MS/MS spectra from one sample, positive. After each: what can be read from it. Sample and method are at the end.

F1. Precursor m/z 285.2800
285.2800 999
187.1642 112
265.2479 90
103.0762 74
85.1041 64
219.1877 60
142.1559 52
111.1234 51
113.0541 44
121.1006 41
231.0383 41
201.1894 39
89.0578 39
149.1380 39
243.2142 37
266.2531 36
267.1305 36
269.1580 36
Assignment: Best ion formula, uncertain: C18H37O2+. A better scan would help confirm this. tR 6.8 min.

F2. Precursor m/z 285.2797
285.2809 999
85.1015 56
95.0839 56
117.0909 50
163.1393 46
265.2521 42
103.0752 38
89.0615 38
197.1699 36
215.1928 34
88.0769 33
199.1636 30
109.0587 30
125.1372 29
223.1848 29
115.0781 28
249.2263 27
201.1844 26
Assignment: Best ion formula, uncertain: C18H37O2+. tR 6.6 min.

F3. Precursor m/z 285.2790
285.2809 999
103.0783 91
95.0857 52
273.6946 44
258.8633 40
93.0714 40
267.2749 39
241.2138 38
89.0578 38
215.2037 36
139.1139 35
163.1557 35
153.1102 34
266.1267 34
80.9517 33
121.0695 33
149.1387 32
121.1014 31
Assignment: Best ion formula, uncertain: C18H37O2+. A better scan would help confirm this. tR 6.8 min.

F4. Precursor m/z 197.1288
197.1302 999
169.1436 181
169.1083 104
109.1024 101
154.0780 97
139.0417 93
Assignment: Composition C10H17N2O2+; not identified further. A better scan would help confirm this. tR 6.5 min.

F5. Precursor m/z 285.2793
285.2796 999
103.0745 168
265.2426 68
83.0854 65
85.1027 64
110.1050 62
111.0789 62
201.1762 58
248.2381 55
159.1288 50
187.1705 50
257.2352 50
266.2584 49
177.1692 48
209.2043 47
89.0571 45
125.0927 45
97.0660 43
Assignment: Likely formula C18H36O2 ([M+H]+, ion C18H37O2+). tR 6.5 min.

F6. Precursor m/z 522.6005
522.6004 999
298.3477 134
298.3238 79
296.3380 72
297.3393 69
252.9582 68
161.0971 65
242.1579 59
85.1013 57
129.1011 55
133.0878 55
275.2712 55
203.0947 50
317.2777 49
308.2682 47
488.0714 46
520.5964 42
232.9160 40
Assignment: Best ion formula, uncertain: C36H76N+. A better scan would help confirm this. tR 6.4 min.

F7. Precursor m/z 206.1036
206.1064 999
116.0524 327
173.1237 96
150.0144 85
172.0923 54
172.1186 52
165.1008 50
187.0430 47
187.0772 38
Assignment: Tentative formulas, best first: C9H20NS2+, score 0.12. tR 6.7 min.

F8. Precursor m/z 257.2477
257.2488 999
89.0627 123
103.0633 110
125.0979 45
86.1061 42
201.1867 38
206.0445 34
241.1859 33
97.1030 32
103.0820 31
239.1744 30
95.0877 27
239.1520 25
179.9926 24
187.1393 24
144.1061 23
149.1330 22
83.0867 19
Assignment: Best ion formula, uncertain: C16H33O2+. tR 6.7 min.

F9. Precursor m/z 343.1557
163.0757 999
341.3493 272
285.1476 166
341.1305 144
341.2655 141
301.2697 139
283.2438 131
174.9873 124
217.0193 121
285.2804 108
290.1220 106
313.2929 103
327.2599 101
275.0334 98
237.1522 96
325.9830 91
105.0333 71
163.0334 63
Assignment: [M+H]+ of C20H22O5; best candidate, uncertain: Di(propylene glycol) dibenzoate, CC(COCC(C)OC(=O)c1ccccc1)OC(=O)c1ccccc1. Much of the strong signal is not assigned to this ion. tR 6.5 min.

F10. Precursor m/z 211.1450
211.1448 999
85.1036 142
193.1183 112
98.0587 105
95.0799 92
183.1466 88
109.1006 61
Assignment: Composition C11H19N2O2+; not identified further. A better scan would help confirm this. tR 6.5 min.

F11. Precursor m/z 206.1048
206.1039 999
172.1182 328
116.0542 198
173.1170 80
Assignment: Composition C9H20NS2+; not identified further. A better scan would help confirm this. tR 6.7 min.

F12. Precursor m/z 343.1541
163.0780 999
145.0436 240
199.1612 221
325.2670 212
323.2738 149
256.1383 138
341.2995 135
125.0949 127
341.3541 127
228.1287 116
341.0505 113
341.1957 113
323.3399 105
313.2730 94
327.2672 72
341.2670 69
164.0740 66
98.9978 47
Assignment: Best ion formula, uncertain: C20H23O5+. A better scan would help confirm this. Much of the strong signal is not assigned to this ion. tR 6.6 min.

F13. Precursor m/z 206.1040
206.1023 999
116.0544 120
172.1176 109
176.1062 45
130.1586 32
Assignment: Tentatively dibutyldithiocarbamic acid, CCCCN(CCCC)C(=S)S or a related isomer (C9H19NS2, [M+H]+). tR 6.7 min.

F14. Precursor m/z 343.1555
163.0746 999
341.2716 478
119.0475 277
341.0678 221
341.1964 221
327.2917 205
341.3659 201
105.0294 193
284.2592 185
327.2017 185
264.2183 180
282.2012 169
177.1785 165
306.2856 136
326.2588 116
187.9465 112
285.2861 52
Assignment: Best ion formula, uncertain: C20H23O5+. A better scan would help confirm this. Much of the strong signal is not assigned to this ion. tR 6.6 min.

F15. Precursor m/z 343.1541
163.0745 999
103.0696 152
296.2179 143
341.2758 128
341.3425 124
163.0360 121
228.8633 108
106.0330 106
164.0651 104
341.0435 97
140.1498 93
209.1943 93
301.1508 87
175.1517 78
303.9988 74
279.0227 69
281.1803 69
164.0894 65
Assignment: [M+H]+ of C20H22O5; best candidate, uncertain: Di(propylene glycol) dibenzoate, CC(COCC(C)OC(=O)c1ccccc1)OC(=O)c1ccccc1. A better scan would help confirm this. Confidence 0.53. tR 6.5 min.
Fragment ions: 163.0745 = C10H11O2+
Ranked candidates for C20H22O5 [M+H]+: Di(propylene glycol) dibenzoate, CC(COCC(C)OC(=O)c1ccccc1)OC(=O)c1ccccc1: 0.53 | other: 0.47

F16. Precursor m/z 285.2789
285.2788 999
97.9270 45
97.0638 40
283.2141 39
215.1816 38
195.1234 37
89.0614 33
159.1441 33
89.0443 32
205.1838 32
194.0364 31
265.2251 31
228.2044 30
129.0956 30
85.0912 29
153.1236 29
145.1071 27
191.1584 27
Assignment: Best ion formula, uncertain: C18H37O2+. A better scan would help confirm this. tR 6.8 min.

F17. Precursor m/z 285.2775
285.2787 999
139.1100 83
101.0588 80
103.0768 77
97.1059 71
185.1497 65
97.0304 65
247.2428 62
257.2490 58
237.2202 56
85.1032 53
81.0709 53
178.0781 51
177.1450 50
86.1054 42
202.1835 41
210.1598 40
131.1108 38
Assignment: Best ion formula, uncertain: C18H37O2+. tR 6.9 min.

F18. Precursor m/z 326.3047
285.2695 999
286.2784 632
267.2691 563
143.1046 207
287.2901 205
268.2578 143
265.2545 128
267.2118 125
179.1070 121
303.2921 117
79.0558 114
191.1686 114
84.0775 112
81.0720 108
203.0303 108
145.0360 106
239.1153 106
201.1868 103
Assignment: Best ion formula, uncertain: C20H40NO2+. Much of the strong signal is not assigned to this ion. tR 6.7 min.

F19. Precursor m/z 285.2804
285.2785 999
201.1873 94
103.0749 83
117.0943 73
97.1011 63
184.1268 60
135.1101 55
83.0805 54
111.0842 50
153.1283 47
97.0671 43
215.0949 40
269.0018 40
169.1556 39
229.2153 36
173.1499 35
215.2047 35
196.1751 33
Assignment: Best ion formula, uncertain: C18H37O2+. A better scan would help confirm this. tR 6.8 min.

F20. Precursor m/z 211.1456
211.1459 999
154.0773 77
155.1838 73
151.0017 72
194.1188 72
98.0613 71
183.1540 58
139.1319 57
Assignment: Best ion formula, uncertain: C11H19N2O2+. A better scan would help confirm this. tR 6.6 min.

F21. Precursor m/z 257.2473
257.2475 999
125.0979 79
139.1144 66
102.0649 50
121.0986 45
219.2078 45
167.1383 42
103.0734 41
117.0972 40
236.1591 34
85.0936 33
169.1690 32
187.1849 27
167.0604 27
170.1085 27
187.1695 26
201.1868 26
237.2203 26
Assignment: Best ion formula, uncertain: C16H33O2+. tR 6.7 min.

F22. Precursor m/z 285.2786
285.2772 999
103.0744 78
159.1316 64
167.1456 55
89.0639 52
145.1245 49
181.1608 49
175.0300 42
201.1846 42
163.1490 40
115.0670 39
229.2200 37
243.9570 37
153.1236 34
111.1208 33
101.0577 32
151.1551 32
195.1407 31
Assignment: No confident match or formula. tR 6.5 min.

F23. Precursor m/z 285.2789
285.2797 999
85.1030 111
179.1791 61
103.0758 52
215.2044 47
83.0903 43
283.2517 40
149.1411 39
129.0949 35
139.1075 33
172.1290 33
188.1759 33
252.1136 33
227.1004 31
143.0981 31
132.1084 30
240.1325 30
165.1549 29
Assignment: Best ion formula, uncertain: C18H37O2+. A better scan would help confirm this. tR 6.8 min.

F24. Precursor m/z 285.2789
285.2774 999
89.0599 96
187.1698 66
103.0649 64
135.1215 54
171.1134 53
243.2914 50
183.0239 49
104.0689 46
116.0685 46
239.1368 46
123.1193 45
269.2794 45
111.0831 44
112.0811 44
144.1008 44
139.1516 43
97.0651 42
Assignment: Best ion formula, uncertain: C18H37O2+. tR 6.5 min.

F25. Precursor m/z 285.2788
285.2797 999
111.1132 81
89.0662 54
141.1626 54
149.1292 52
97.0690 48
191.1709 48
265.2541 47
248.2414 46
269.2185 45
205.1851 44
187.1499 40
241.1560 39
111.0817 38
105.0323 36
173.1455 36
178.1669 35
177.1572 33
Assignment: Best ion formula, uncertain: C18H37O2+. A better scan would help confirm this. tR 6.7 min.

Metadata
MS platform: maXis
This injection: run type: blank
Project: Staphylococcus healthy skin isolates
